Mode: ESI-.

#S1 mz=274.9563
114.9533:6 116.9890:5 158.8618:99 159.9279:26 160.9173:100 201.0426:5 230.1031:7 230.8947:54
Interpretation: Reads as inorganic or metal-containing ion. (p = 0.65). It comes off at 554 s. Collision energy 35.

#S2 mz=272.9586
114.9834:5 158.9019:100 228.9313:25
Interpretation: Reads as inorganic or metal-containing ion. (p = 0.65). It comes off at 556 s. Collision energy 35.

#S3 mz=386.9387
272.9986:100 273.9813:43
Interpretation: Reads as inorganic or metal-containing ion. A better scan would help confirm this. (p = 0.78). It comes off at 556 s. Collision energy 35.

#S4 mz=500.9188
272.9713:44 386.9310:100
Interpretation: Reads as inorganic or metal-containing ion. (p = 0.65). It comes off at 557 s. Collision energy 35.

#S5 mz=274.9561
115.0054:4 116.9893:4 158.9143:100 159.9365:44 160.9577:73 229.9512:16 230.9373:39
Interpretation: Reads as inorganic or metal-containing ion. (p = 0.65). It comes off at 557 s. Collision energy 35.

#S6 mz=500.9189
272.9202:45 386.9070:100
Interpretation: Reads as inorganic or metal-containing ion. (p = 0.65). It comes off at 559 s. Collision energy 35.

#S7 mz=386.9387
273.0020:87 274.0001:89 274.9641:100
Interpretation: Reads as inorganic or metal-containing ion. A better scan would help confirm this. (p = 0.78). It comes off at 559 s. Collision energy 35.

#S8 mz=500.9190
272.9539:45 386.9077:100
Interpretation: Reads as inorganic or metal-containing ion. (p = 0.65). It comes off at 560 s. Collision energy 35.

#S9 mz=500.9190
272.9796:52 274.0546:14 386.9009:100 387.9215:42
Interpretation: Reads as inorganic or metal-containing ion. (p = 0.80). It comes off at 561 s. Collision energy 35.

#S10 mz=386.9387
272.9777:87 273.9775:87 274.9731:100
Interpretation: Reads as inorganic or metal-containing ion. (p = 0.80). It comes off at 561 s. Collision energy 35.

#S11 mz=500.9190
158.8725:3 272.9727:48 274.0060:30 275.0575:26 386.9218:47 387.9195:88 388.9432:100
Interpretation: Reads as inorganic or metal-containing ion. (p = 0.65). It comes off at 561 s. Collision energy 35.

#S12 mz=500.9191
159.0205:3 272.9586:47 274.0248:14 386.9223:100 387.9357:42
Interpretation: Reads as inorganic or metal-containing ion. (p = 0.80). It comes off at 562 s. Collision energy 35.

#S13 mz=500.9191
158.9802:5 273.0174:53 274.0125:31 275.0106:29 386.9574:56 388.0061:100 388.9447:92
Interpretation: Reads as inorganic or metal-containing ion. A better scan would help confirm this. (p = 0.78). It comes off at 562 s. Collision energy 35.

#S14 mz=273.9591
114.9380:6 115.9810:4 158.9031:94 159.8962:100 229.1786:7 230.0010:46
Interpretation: Reads as inorganic or metal-containing ion. (p = 0.65). It comes off at 563 s. Collision energy 35.

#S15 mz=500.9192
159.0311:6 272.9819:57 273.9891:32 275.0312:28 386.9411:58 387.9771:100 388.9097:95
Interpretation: Reads as inorganic or metal-containing ion. A better scan would help confirm this. (p = 0.78). It comes off at 564 s. Collision energy 35.

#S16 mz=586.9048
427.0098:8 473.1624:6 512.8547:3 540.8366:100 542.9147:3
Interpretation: Reads as inorganic or metal-containing ion. (p = 0.65). It comes off at 564 s. Collision energy 35.

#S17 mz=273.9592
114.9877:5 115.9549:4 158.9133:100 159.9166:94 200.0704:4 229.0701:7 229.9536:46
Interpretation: Reads as inorganic or metal-containing ion. (p = 0.65). It comes off at 566 s. Collision energy 35.

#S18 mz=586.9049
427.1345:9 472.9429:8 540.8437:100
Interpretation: Reads as inorganic or metal-containing ion. (p = 0.65). It comes off at 566 s. Collision energy 35.

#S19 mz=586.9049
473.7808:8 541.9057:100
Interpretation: Reads as inorganic or metal-containing ion. (p = 0.65). It comes off at 568 s. Collision energy 35.

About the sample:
Listed for the study as a whole: Petroselinum crispum, blank sample
Acquired on: LTQ-FT (Thermo Fisher Scientific)
Sample metadata: cultivar: Paramount; tissue: root; treatment: cultivation shelf grown, 15N labeled; organism: Petroselinum crispum
Study: LC-MS analysis of parsley
Accession: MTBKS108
